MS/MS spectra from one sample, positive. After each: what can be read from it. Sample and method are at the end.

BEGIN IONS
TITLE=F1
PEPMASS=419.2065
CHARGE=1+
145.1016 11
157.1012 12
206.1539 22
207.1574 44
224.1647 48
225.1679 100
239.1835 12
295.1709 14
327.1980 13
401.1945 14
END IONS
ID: Composition C23H31O7+; not identified further. tR 472 s.

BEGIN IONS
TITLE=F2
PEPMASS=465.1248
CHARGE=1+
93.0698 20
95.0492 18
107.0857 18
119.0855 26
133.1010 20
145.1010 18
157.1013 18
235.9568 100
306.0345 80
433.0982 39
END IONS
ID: Tentative formulas, best first: C22H26ClN2O5S+, score 0.08. Mass differences fit CH4O to 433.0982. By mass alone: 157.1013 C12H13+, 119.0855 C9H11+, 107.0857 C8H11+, 95.0492 C6H7O+, 93.0698 C7H9+. tR 455 s.

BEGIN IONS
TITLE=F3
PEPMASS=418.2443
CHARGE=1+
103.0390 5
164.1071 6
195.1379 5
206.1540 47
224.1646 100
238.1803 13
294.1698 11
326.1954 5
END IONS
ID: Best ion formula, uncertain: C20H36NO8+. Estimated probability 0.74. tR 473 s.
Fragment ions: m/z 326.1954 C17H28NO5+; m/z 238.1803 C14H24NO2+; m/z 224.1646 C13H22NO2+; m/z 206.1540 C13H20NO+; m/z 195.1379 C12H19O2+; m/z 164.1071 C10H14NO+; m/z 103.0390 C4H7O3+

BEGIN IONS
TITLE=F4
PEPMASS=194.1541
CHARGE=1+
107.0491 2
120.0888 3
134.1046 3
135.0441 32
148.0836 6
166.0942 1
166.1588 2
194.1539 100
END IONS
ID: Best ion formula, uncertain: C12H20NO+. tR 484 s.

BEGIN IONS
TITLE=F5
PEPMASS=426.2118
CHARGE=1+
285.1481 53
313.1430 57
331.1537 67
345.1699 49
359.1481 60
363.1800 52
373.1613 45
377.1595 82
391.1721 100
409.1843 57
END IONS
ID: C21H32NO8+; most likely C21H28O8 as [M+NH4]+. No structure assigned. Estimated probability 0.96. tR 453 s.
Fragment ions: m/z 409.1843 C21H29O8+; m/z 377.1595 C20H25O7+; m/z 363.1800 C20H27O6+; m/z 359.1481 C20H23O6+; m/z 345.1699 C20H25O5+; m/z 331.1537 C19H23O5+; m/z 313.1430 C19H21O4+; m/z 285.1481 C18H21O3+

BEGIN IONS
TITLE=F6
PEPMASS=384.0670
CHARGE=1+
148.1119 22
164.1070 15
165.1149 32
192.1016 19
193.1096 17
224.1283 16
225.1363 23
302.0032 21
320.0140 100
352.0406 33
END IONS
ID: Mass differences fit CH4O to 352.0406. By mass alone: 164.1070 C10H14NO+, 148.1119 C10H14N+. tR 469 s.

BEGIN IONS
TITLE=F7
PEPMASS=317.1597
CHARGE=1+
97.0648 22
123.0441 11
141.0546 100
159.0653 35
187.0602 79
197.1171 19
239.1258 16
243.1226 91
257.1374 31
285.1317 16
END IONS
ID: C15H25O7+; most likely C15H24O7 as [M+H]+. No structure assigned. Estimated probability 0.90. tR 463 s.
Fragment ions: m/z 257.1374 C13H21O5+; m/z 243.1226 C12H19O5+; m/z 197.1171 C11H17O3+; m/z 187.0602 C8H11O5+; m/z 159.0653 C7H11O4+; m/z 141.0546 C7H9O3+; m/z 123.0441 C7H7O2+; m/z 97.0648 C6H9O+

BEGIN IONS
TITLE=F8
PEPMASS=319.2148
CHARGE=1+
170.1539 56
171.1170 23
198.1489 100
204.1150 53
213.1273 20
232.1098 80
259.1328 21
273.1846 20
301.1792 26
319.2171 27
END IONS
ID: By mass alone: 171.1170 C13H15+, 170.1539 C10H20NO+. tR 485 s.

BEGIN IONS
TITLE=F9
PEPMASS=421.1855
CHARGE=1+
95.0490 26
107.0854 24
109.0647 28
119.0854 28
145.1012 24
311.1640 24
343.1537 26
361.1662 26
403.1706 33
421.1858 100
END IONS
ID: C22H29O8+; most likely C22H28O8 as [M+H]+. No structure assigned. Estimated probability 0.82. tR 422 s.
Fragment ions: m/z 421.1858 C22H29O8+ (precursor); m/z 343.1537 C20H23O5+; m/z 311.1640 C20H23O3+; m/z 119.0854 C9H11+; m/z 109.0647 C7H9O+; m/z 107.0854 C8H11+; m/z 95.0490 C6H7O+

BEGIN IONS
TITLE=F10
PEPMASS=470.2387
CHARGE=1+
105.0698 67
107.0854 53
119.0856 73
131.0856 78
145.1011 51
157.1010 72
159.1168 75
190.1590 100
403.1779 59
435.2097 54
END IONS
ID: Best ion formula, uncertain: C23H36NO9+. Estimated probability 0.79. tR 424 s.
Fragment ions: m/z 190.1590 C13H20N+; m/z 159.1168 C12H15+; m/z 157.1010 C12H13+; m/z 131.0856 C10H11+; m/z 119.0856 C9H11+; m/z 107.0854 C8H11+; m/z 105.0698 C8H9+

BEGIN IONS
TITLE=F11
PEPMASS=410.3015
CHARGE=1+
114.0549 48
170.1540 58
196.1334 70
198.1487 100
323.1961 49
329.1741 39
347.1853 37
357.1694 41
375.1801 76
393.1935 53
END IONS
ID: By mass alone: 170.1540 C10H20NO+, 114.0549 C5H8NO2+. tR 444 s.

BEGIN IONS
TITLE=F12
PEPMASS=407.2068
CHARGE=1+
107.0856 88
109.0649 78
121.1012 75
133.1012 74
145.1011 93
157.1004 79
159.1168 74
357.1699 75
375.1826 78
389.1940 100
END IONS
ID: C22H31O7+; most likely C22H30O7 as [M+H]+. No structure assigned. Estimated probability 0.90. tR 473 s.
Fragment ions: m/z 357.1699 C21H25O5+; m/z 159.1168 C12H15+; m/z 157.1004 C12H13+; m/z 121.1012 C9H13+; m/z 109.0649 C7H9O+; m/z 107.0856 C8H11+

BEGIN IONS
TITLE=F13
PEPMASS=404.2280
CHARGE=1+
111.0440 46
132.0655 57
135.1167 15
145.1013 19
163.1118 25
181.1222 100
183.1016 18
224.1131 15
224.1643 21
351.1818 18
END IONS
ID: Best ion formula, uncertain: C19H34NO8+. Another ion of the same compound would help confirm this. Estimated probability 0.63. tR 447 s.
Fragment ions: m/z 224.1643 C13H22NO2+; m/z 224.1131 C8H18NO6+; m/z 183.1016 C10H15O3+; m/z 181.1222 C11H17O2+; m/z 163.1118 C11H15O+; m/z 135.1167 C10H15+; m/z 132.0655 C5H10NO3+; m/z 111.0440 C6H7O2+

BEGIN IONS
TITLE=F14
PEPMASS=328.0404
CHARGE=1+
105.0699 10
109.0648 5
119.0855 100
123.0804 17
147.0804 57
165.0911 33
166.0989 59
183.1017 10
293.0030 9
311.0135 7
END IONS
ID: Tentative formulas, best first: C14H15ClNO4S+, score 0.38. By mass alone: 123.0804 C8H11O+, 119.0855 C9H11+, 105.0699 C8H9+. tR 415 s.

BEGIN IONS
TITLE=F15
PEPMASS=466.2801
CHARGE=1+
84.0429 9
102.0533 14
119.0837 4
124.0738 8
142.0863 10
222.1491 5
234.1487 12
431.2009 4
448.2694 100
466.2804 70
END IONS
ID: Best ion formula, uncertain: C25H40NO7+. This scan alone may not settle the call. Estimated probability 0.69. tR 470 s.
Fragment ions: m/z 466.2804 C25H40NO7+ (precursor); m/z 448.2694 C25H38NO6+; m/z 234.1487 C14H20NO2+; m/z 222.1491 C13H20NO2+; m/z 142.0863 C7H12NO2+

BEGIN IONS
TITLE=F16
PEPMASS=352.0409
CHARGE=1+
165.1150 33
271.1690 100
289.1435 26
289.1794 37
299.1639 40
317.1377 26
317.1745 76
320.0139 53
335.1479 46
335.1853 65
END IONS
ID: Mass differences fit CH4O to 320.0139. tR 469 s.

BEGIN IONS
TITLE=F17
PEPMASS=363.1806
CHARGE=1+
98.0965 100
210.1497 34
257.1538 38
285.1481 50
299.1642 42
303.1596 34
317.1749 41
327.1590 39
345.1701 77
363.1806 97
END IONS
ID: C20H27O6+; most likely C20H26O6 as [M+H]+. No structure assigned. Estimated probability 0.90. tR 414 s.
Fragment ions: m/z 363.1806 C20H27O6+ (precursor); m/z 345.1701 C20H25O5+; m/z 327.1590 C20H23O4+; m/z 317.1749 C19H25O4+; m/z 303.1596 C18H23O4+; m/z 299.1642 C19H23O3+; m/z 285.1481 C18H21O3+; m/z 257.1538 C17H21O2+

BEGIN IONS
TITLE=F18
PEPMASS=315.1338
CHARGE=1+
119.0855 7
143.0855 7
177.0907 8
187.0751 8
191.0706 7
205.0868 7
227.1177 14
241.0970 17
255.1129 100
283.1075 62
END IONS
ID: C17H19N2O4+; most likely C17H18N2O4 as [M+H]+. No structure assigned. Estimated probability 0.76. tR 432 s.
Fragment ions: m/z 283.1075 C16H15N2O3+; m/z 255.1129 C15H15N2O2+; m/z 241.0970 C14H13N2O2+; m/z 227.1177 C14H15N2O+; m/z 205.0868 C12H13O3+; m/z 191.0706 C11H11O3+; m/z 187.0751 C12H11O2+; m/z 177.0907 C11H13O2+; m/z 143.0855 C11H11+; m/z 119.0855 C9H11+

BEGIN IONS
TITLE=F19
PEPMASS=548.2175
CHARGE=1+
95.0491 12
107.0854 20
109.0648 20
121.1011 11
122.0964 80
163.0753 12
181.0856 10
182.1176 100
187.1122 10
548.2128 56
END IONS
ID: Tentative formulas, best first: C20H38NO16+, score 0.55; C24H40NO9P2+, score 0.36. Assuming C20H38NO16+: fragment formulas: 187.1122 C13H15O+, 182.1176 C10H16NO2+, 181.0856 C10H13O3+, 163.0753 C10H11O2+, 122.0964 C8H12N+, 121.1011 C9H13+, 109.0648 C7H9O+, 107.0854 C8H11+, 95.0491 C6H7O+. tR 471 s.

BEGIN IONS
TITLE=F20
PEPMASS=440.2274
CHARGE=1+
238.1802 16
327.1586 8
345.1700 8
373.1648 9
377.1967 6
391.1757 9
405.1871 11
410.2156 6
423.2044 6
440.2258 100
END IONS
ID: Best ion formula, uncertain: C20H35NNaO8+. Another ion of the same compound would help confirm this. Estimated probability 0.64. tR 473 s.
Fragment ions: m/z 440.2258 C20H35NNaO8+ (precursor); m/z 410.2156 C19H33NNaO7+; m/z 345.1700 C20H25O5+; m/z 238.1802 C14H24NO2+

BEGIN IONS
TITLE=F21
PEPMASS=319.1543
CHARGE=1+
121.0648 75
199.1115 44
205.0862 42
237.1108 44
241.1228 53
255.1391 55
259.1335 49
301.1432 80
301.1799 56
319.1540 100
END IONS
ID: C18H23O5+; most likely C18H22O5 as [M+H]+. No structure assigned. Estimated probability 0.87. tR 422 s.
Fragment ions: m/z 319.1540 C18H23O5+ (precursor); m/z 301.1432 C18H21O4+; m/z 259.1335 C16H19O3+; m/z 255.1391 C17H19O2+; m/z 241.1228 C16H17O2+; m/z 205.0862 C12H13O3+; m/z 199.1115 C14H15O+; m/z 121.0648 C8H9O+

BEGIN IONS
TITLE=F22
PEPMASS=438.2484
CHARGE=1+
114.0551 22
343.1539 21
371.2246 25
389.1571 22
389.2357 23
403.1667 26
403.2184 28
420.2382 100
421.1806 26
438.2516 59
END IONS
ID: Mass differences fit H2O to 420.2382. By mass alone: 114.0551 C5H8NO2+. tR 458 s.

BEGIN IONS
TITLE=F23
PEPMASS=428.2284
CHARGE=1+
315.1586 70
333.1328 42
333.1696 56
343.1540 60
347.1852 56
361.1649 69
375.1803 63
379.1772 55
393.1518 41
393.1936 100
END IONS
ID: C21H34NO8+; most likely C21H30O8 as [M+NH4]+. No structure assigned. Estimated probability 0.93. tR 440 s.
Fragment ions: m/z 375.1803 C21H27O6+; m/z 361.1649 C20H25O6+; m/z 347.1852 C20H27O5+; m/z 343.1540 C20H23O5+; m/z 333.1696 C19H25O5+; m/z 333.1328 C18H21O6+; m/z 315.1586 C19H23O4+

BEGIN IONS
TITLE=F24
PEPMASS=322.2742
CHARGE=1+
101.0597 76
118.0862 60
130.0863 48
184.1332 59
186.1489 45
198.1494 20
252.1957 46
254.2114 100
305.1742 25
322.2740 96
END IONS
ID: C20H36NO2+; most likely C20H35NO2 as [M+H]+. No structure assigned. Estimated probability 0.80. tR 481 s.
Fragment ions: m/z 322.2740 C20H36NO2+ (precursor); m/z 254.2114 C15H28NO2+; m/z 252.1957 C15H26NO2+; m/z 198.1494 C11H20NO2+; m/z 186.1489 C10H20NO2+; m/z 184.1332 C10H18NO2+; m/z 130.0863 C6H12NO2+; m/z 118.0862 C5H12NO2+; m/z 101.0597 C5H9O2+

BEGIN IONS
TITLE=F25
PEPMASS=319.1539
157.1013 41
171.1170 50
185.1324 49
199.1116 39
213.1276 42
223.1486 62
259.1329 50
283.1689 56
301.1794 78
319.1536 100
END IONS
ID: Composition C18H23O5+; not identified further. Estimated probability 0.91. tR 474 s.
Fragment ions: m/z 319.1536 C18H23O5+ (precursor); m/z 259.1329 C16H19O3+; m/z 223.1486 C17H19+; m/z 213.1276 C15H17O+; m/z 199.1116 C14H15O+; m/z 185.1324 C14H17+; m/z 171.1170 C13H15+; m/z 157.1013 C12H13+

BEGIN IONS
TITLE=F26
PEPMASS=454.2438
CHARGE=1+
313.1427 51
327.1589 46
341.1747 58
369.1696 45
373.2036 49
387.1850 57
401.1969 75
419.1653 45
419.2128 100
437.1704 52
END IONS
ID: C23H36NO8+; most likely C23H32O8 as [M+NH4]+. No structure assigned. Estimated probability 0.96. tR 441 s.
Fragment ions: m/z 401.1969 C23H29O6+; m/z 369.1696 C22H25O5+; m/z 341.1747 C21H25O4+; m/z 327.1589 C20H23O4+

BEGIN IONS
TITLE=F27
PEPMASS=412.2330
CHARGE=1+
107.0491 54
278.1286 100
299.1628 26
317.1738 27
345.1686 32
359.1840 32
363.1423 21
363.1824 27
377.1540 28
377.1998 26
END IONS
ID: Best ion formula, uncertain: C21H34NO7+. tR 478 s.

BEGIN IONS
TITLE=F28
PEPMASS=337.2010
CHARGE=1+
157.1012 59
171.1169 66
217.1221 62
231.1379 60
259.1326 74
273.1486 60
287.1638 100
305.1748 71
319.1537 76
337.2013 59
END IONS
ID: C19H29O5+; most likely C19H28O5 as [M+H]+. No structure assigned. Estimated probability 0.71. tR 426 s.
Fragment ions: m/z 337.2013 C19H29O5+ (precursor); m/z 305.1748 C18H25O4+; m/z 287.1638 C18H23O3+; m/z 273.1486 C17H21O3+; m/z 259.1326 C16H19O3+; m/z 231.1379 C15H19O2+; m/z 217.1221 C14H17O2+; m/z 171.1169 C13H15+; m/z 157.1012 C12H13+

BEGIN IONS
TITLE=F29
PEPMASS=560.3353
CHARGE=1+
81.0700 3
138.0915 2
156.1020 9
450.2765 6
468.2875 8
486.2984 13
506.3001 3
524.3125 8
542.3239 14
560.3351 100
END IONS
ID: Tentative formulas, best first: C28H51NO8P+, score 0.85. If right, neutral C28H50NO8P, [M+H]+. Assuming C28H51NO8P+: main product ions: 542.3239 C28H49NO7P+, 524.3125 C28H47NO6P+, 486.2984 C25H45NO6P+, 468.2875 C25H43NO5P+, 450.2765 C25H41NO4P+, 156.1020 C8H14NO2+, 138.0915 C8H12NO+, 81.0700 C6H9+. Mass differences fit H2O to 542.3239, 2 H2O to 524.3125. tR 466 s.

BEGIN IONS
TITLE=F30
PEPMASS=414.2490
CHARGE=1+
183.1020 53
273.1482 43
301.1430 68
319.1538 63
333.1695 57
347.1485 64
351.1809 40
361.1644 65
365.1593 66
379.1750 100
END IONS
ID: Composition C21H36NO7+; not identified further. This scan alone may not settle the call. Estimated probability 0.97. tR 419 s.
Fragment ions: m/z 351.1809 C19H27O6+; m/z 333.1695 C19H25O5+; m/z 319.1538 C18H23O5+; m/z 301.1430 C18H21O4+; m/z 183.1020 C10H15O3+

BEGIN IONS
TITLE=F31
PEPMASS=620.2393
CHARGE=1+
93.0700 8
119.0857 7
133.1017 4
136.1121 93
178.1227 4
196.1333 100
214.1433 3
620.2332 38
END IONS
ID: Tentative formulas, best first: C23H42NO18+, score 0.77; C36H34N3O7+, score 0.16. Assuming C23H42NO18+: assigned ions: 196.1333 C11H18NO2+, 136.1121 C9H14N+, 119.0857 C9H11+, 93.0700 C7H9+. tR 486 s.

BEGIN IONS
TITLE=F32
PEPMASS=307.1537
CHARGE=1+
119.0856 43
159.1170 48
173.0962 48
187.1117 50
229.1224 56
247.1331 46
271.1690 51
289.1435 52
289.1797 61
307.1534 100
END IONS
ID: Composition C17H23O5+; not identified further. Estimated probability 1.00. tR 435 s.
Possible structures for C17H22O5 [M+H]+ (probability): Tenulin, CC1CC2OC(=O)C3(C)C2C(OC3(C)O)C2(C)C(=O)C=CC12 (0.11); something else (0.89)
Fragment ions: m/z 307.1534 C17H23O5+ (precursor); m/z 289.1435 C17H21O4+; m/z 247.1331 C15H19O3+; m/z 229.1224 C15H17O2+; m/z 187.1117 C13H15O+; m/z 173.0962 C12H13O+; m/z 159.1170 C12H15+; m/z 119.0856 C9H11+

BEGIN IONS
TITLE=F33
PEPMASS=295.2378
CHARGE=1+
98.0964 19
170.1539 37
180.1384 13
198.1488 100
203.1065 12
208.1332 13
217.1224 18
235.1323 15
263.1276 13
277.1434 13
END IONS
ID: Tentative formulas, best first: C17H31N2O2+, score 0.15. By mass alone: 170.1539 C10H20NO+, 98.0964 C6H12N+. tR 444 s.

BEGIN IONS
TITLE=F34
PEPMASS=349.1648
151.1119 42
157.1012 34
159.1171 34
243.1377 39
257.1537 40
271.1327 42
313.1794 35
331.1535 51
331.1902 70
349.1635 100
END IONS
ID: Composition C19H25O6+; not identified further. Estimated probability 0.99. tR 448 s.
Fragment ions: m/z 349.1635 C19H25O6+ (precursor); m/z 331.1535 C19H23O5+; m/z 271.1327 C17H19O3+; m/z 257.1537 C17H21O2+; m/z 243.1377 C16H19O2+; m/z 159.1171 C12H15+; m/z 157.1012 C12H13+; m/z 151.1119 C10H15O+

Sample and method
Source given for the study: environmental samples
MS platform: Q Exactive
Study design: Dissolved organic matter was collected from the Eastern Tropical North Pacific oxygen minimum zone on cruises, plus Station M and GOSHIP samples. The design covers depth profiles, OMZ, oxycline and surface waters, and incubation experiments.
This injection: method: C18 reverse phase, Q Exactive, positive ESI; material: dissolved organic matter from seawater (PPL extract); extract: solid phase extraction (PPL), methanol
Dataset: Lab ETNP 2017 and 2018
MassIVE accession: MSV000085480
